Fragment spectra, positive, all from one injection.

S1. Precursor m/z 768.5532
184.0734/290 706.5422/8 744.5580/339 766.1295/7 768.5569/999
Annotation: Tentative composition C43H79NO8P+. RT = 354 s

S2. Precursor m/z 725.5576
184.0735/676[C5H15NO4P+] 185.0764/119 542.4911/145 666.4832/262[C38H69NO6P+] 686.5723/27 704.5796/441 725.5583/999[C41H78N2O6P+ (precursor)]
Annotation: Ion C41H78N2O6P+, likely [M+H]+ of C41H77N2O6P; structure open. RT = 351 s

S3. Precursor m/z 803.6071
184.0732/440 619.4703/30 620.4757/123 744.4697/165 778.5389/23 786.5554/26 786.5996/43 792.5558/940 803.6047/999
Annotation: Tentative composition C45H85N2NaO6P+. Another ion of the same compound would help confirm this. RT = 347 s

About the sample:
Organism: Mus musculus
This injection: method: QTOF positive mode; treatment: western diet (maternal); material: plasma; time: 10.4 months of age
Study: Metabolomics Workbench ST000779 - GNPS - Lipidomics pilot project for mice exposure to bisphenol A and high fat diets
Keywords: Metabolomics Workbench, ST000779, MS analysis
Accession: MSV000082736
